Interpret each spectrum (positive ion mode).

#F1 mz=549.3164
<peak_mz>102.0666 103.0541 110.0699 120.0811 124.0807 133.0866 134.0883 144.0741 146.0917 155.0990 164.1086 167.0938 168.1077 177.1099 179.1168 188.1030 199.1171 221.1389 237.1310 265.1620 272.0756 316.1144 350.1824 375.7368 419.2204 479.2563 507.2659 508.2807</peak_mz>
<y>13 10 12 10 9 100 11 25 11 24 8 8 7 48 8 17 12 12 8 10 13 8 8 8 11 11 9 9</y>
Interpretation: Small ions: 120.0811 C8H10N+, 103.0541 C8H7+. Retention 294 s.

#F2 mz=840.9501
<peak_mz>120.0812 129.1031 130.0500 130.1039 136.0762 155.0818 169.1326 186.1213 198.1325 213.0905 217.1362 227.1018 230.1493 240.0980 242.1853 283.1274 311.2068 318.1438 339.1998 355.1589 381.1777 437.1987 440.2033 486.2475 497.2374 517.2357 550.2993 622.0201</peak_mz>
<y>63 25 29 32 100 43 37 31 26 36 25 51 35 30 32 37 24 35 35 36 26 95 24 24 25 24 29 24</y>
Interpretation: Small ions: 136.0762 C8H10NO+, 130.0500 C5H8NO3+, 129.1031 C6H13N2O+, 120.0812 C8H10N+. Possible markers: 136.0762 (tyrosine immonium), 120.0812 (phenylalanine immonium). Retention 298 s.

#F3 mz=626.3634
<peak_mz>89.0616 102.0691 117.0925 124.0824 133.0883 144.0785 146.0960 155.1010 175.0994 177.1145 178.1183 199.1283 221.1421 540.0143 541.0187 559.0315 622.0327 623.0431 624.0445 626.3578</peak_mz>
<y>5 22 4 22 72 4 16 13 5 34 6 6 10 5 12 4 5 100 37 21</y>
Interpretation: Tentative composition C34H49N4O7+. What was isolated is the M+1 isotope of that ion. Retention 305 s.

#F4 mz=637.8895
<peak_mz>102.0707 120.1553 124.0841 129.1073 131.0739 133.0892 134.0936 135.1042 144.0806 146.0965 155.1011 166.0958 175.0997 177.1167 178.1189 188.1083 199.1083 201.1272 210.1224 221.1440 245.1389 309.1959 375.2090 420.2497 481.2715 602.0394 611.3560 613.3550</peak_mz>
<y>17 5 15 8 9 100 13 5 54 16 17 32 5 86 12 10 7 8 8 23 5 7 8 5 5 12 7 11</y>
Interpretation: Small ions: 146.0965 C10H12N+, 144.0806 C10H10N+. Retention 306 s.

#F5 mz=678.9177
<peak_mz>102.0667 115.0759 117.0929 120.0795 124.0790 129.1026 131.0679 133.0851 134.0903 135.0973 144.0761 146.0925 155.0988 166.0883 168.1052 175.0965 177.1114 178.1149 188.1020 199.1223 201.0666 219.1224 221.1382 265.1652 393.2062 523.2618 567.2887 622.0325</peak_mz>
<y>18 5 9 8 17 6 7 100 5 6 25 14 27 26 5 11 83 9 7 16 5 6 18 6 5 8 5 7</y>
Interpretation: Small ions: 129.1026 C6H13N2O+, 115.0759 C6H11O2+. Retention 312 s.

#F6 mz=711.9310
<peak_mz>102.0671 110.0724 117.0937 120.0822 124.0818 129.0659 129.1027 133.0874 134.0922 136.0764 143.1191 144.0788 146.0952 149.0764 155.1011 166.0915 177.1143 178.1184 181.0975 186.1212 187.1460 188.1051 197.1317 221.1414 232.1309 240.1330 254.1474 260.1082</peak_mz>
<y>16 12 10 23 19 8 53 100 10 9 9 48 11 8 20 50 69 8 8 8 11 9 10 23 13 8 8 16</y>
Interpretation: Small ions: 136.0764 C8H10NO+, 129.1027 C6H13N2O+. Retention 315 s.

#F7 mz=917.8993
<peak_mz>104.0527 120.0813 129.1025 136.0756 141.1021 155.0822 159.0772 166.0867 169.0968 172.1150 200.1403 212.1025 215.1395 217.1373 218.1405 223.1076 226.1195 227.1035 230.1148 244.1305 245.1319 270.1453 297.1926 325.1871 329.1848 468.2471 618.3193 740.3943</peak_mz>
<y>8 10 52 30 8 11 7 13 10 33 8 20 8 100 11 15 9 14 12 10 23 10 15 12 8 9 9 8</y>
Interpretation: Small ions: 120.0813 C8H10N+. Retention 321 s.

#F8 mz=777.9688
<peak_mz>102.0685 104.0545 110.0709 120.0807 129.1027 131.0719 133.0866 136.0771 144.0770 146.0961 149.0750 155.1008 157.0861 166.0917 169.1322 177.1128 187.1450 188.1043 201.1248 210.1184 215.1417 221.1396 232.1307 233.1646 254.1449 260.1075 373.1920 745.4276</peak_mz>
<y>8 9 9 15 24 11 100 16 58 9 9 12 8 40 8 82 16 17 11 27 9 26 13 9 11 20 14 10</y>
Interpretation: Small ions: 146.0961 C10H12N+, 129.1027 C6H13N2O+, 120.0807 C8H10N+. Retention 322 s.

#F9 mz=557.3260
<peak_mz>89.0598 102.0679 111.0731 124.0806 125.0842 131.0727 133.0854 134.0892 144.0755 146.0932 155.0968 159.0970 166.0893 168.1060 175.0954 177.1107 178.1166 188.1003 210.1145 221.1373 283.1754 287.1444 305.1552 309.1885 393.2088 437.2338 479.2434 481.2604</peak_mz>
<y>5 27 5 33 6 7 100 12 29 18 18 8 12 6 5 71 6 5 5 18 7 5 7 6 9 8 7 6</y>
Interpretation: Small ions: 144.0755 C5H10N3O2+, 89.0598 C4H9O2+. Retention 329 s.

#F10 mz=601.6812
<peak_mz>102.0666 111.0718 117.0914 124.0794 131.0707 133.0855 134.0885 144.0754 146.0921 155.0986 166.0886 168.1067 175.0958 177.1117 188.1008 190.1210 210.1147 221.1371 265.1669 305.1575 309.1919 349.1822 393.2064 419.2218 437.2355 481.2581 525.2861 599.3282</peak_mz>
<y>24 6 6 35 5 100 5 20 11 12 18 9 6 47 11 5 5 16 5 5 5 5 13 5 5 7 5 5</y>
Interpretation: Small ions: 144.0754 C5H10N3O2+, 117.0914 C6H13O2+. Retention 334 s.

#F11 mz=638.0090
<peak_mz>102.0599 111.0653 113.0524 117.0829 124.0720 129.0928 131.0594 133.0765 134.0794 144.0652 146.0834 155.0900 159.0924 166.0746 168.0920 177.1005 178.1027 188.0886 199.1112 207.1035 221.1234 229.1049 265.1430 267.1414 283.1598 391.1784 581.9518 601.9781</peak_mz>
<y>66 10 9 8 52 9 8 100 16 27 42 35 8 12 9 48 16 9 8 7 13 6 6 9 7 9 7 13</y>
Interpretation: Small ions: 144.0652 C6H10NO3+, 111.0653 C4H7N4+. Retention 339 s.

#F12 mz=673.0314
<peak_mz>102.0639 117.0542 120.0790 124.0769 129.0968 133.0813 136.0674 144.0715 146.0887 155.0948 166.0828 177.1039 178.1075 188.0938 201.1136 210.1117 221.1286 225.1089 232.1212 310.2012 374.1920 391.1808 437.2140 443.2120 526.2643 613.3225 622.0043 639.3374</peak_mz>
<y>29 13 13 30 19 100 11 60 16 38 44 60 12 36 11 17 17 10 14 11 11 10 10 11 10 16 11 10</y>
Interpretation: Small ions: 117.0542 C5H9O3+. Retention 341 s.

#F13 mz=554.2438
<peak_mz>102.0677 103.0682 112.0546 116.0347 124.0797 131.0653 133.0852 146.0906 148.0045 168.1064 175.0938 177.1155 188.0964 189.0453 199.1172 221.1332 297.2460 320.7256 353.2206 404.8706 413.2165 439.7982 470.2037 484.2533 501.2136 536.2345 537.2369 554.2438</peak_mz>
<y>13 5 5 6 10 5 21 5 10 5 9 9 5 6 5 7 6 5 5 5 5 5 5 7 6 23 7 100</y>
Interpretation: Losses from the precursor: H2O to 536.2345. Small ions: 146.0906 C5H12N3O2+. Retention 350 s.

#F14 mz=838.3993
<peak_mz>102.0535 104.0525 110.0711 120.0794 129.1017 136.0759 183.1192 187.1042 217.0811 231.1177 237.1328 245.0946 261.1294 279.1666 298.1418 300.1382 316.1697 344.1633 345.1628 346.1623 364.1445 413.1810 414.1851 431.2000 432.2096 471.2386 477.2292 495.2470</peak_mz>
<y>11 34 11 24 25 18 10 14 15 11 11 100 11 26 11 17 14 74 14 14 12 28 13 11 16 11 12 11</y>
<assignment>"" "C4H10NS+" "C5H8N3+" "C8H10N+" "C6H13N2O+" "C8H10NO+" "" "" "" "" "" "" "" "C10H23N4O5+" "" "" "" "" "" "" "" "" "" "" "" "" "" ""</assignment>
Interpretation: Tentative composition C38H60N7O12S+. Estimated probability 0.69. Retention 355 s.

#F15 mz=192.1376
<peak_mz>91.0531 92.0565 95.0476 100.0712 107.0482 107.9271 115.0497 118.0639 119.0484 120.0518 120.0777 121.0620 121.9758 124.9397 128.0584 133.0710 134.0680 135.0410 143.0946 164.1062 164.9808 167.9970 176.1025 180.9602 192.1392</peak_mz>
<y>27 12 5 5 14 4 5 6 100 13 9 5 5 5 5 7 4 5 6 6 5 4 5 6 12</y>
<assignment>"C7H7+" "" "C6H7O+ (C6H11N lost)" "" "C7H7O+ (C5H11N lost)" "" "" "C8H8N+ (C4H10O lost)" "C8H7O+ (C4H11N lost)" "" "" "" "" "" "" "" "" "" "" "C10H14NO+ (C2H4 lost)" "" "" "" "" "C12H18NO+ (precursor)"</assignment>
Interpretation: The ion is C12H18NO+. A better scan would help confirm this. Estimated probability 0.98. Retention 358 s.

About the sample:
Species: Homo sapiens
Mass spectrometer: maXis
Method: aqueous extract, maXis
Material: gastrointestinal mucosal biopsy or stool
Title: Human dataset
MassIVE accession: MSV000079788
